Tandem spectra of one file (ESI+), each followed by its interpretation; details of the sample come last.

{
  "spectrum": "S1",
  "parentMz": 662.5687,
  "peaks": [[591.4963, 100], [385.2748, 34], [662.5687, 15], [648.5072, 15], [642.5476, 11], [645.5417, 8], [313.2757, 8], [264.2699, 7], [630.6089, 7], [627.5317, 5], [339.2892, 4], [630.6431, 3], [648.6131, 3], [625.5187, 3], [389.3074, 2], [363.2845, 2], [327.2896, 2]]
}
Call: Tentative composition C41H76NO5+. Retention 470 s.
Assigned peaks: 662.5687: C41H76NO5+ (precursor); 627.5317: C41H71O4+ (H2O + NH3 lost); 591.4963: C37H67O5+ (C4H9N lost); 313.2757: C19H37O3+; 264.2699: C18H34N+

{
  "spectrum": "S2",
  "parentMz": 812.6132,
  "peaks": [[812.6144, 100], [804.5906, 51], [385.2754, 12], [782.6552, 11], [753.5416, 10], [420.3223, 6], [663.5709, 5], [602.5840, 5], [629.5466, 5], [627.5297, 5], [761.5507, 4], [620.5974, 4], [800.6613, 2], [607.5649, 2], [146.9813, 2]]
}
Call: Ion formula C44H88NNaO8P+; adduct and structure open. Retention 460 s.

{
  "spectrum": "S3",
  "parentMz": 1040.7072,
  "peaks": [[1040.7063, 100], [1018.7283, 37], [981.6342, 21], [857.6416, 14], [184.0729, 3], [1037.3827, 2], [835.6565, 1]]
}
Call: Ion formula C62H100NNaO8P+; adduct and structure open. Retention 469 s.

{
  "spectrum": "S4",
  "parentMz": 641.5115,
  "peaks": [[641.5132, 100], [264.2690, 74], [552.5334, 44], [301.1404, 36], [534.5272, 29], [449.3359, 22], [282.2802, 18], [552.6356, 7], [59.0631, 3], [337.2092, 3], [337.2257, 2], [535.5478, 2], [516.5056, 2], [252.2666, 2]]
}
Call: Ion formula C39H70NaO5+; adduct and structure open. Another ion of the same compound would help confirm this. Much of the strong signal is not assigned to this ion. Retention 465 s.

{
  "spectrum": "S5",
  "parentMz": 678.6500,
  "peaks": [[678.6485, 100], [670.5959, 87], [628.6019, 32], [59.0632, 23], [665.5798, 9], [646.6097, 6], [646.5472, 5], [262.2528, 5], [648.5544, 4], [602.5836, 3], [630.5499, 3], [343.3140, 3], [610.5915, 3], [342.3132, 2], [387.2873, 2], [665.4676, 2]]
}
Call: Reads as inorganic or metal-containing ion. A better scan would help confirm this. (p = 0.77). Retention 484 s.

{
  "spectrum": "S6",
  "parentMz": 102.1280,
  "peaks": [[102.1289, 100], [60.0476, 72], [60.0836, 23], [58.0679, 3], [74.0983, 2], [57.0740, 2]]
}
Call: Tentative composition C6H16N+. Retention 467 s.

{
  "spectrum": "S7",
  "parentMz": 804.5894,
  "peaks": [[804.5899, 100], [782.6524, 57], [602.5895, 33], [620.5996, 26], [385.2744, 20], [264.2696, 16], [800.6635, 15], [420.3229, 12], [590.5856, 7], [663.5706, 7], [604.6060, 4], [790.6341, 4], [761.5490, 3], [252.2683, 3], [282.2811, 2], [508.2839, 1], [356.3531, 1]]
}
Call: Ion formula C47H83NO7P+; adduct and structure open. Class: Glycerophospholipids. (p = 0.96). Retention 460 s.
Assigned peaks: 804.5899: C47H83NO7P+ (precursor); 761.5490: C45H78O7P+ (C2H5N lost); 663.5706: C45H75O3+ (C2H8NO4P lost); 620.5996: C40H78NO3+ (C7H5O4P lost); 604.6060: C40H78NO2+ (C7H5O5P lost); 602.5895: C40H76NO2+; 590.5856: C39H76NO2+; 420.3229: C22H47NO4P+; 385.2744: C25H37O3+; 264.2696: C18H34N+; 252.2683: C17H34N+

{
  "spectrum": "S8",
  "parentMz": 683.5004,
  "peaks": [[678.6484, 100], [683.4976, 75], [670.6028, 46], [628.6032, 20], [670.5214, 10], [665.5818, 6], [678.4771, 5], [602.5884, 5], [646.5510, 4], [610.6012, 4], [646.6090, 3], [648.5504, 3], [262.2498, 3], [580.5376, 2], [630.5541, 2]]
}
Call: Ion formula C41H72KO5+; adduct and structure open. Another ion of the same compound would help confirm this. Much of the strong signal is not assigned to this ion. Retention 484 s.

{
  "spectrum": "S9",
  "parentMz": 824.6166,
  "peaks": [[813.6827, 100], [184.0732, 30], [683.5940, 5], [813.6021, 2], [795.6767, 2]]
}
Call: Tentative composition C47H87NO8P+. Much of the strong signal is not assigned to this ion. Retention 466 s.

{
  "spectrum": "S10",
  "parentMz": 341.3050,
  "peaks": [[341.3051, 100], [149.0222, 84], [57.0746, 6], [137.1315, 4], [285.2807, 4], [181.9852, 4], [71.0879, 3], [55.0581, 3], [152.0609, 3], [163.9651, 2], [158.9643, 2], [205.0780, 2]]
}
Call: Tentative composition C21H41O3+. This spectrum alone may not be enough to confirm it. Retention 482 s.

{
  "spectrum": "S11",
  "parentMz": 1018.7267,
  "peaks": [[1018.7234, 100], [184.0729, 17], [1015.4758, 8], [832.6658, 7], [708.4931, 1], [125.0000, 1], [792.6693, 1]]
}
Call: Probably PC 54:12, C62H100NO8P, as [M+H]+. (p = 0.88). Retention 469 s.
Assigned peaks: 1018.7234: C62H101NO8P+ (precursor); 708.4931: C40H71NO7P+; 184.0729: C5H15NO4P+; 125.0000: C2H6O4P+

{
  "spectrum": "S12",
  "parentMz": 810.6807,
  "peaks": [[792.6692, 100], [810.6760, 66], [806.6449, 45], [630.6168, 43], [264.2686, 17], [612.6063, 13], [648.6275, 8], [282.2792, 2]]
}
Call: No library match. No confident formula. Precursor loses H2O to 792.6692, C6H12O6 to 630.6168. Retention 468 s.

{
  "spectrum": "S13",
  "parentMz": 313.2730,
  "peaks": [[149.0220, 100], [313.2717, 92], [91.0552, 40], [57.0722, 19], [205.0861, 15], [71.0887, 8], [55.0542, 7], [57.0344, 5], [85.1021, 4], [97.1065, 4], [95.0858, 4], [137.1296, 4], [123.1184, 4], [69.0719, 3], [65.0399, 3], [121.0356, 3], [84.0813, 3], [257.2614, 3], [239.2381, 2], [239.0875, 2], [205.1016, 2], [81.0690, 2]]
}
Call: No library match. No confident formula. Fragments with one fitting formula: 91.0552 C7H7+, 55.0542 C4H7+. Possible markers: 91.0552 (benzyl or tropylium). Retention 472 s.

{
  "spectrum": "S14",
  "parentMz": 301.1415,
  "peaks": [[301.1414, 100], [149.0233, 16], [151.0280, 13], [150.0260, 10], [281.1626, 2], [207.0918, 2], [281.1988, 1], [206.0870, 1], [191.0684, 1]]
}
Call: [M+Na]+ of C16H22O4; a weak lead is Dibutyl phthalate, CCCCOC(=O)c1ccccc1C(=O)OCCCC or something close to it. Retention 465 s.

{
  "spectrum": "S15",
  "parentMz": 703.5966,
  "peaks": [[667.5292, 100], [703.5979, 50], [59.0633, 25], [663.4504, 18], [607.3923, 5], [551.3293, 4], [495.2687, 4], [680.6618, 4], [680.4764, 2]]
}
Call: Ion formula C43H79N2O5+; adduct and structure open. Another ion of the same compound would help confirm this. Much of the strong signal is not assigned to this ion. Retention 481 s.

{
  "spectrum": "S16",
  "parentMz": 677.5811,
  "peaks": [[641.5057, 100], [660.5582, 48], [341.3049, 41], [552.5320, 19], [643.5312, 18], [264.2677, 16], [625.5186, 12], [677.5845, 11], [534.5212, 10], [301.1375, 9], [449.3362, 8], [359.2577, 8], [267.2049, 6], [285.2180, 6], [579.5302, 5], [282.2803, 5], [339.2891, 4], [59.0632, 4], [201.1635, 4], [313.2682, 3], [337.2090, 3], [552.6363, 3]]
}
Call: Ion formula C41H77N2O5+; adduct and structure open. Another ion of the same compound would help confirm this. Retention 466 s.

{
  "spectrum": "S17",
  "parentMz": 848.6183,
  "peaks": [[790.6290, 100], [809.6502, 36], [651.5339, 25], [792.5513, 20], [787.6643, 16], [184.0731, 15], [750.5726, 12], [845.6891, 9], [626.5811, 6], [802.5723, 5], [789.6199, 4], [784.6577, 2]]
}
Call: Tentative composition C49H87NO8P+. Retention 458 s.

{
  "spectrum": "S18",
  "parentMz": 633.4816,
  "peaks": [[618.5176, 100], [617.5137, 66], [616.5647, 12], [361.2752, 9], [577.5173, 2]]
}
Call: Tentative composition C37H70KO5+. Another ion of the same compound would help confirm this. Much of the strong signal is not assigned to this ion. Retention 478 s.

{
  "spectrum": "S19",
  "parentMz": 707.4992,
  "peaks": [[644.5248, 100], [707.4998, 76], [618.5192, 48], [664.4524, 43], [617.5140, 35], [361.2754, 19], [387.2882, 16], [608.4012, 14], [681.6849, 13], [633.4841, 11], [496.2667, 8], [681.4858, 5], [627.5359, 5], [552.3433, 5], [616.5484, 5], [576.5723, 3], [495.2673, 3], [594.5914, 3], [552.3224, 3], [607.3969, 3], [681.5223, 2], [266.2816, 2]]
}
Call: Ion formula C43H72KO5+; adduct and structure open. Another ion of the same compound would help confirm this. Retention 478 s.

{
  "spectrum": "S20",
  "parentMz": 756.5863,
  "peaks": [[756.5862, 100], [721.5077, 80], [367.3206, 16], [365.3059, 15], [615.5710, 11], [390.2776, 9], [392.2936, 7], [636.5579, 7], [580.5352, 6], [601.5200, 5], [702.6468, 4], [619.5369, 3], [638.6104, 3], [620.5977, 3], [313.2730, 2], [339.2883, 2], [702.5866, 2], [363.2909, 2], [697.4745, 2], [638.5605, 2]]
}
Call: Tentative composition C43H83NO7P+. A better scan would help confirm this. Retention 463 s.

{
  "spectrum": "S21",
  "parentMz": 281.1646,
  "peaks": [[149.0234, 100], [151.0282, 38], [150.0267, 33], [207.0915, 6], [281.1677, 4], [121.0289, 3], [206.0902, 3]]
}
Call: Tentative composition C16H23O4+. The selected precursor is its M+2 isotope peak. (p = 0.70). Retention 465 s.

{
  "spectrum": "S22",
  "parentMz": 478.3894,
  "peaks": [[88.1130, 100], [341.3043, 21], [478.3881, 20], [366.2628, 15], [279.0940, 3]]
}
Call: Tentative composition C29H52NO4+. (p = 0.59). Retention 482 s.
Assigned peaks: 478.3881: C29H52NO4+ (precursor); 366.2628: C21H36NO4+ (C8H16 lost); 341.3043: C21H41O3+ (C8H11NO lost); 88.1130: C5H14N+

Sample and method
Organism: Mus musculus
Genotype: Abca1/Abcg1 double knockout, cone specific
Material: retinal tissue
Time: 1 year old
Dataset: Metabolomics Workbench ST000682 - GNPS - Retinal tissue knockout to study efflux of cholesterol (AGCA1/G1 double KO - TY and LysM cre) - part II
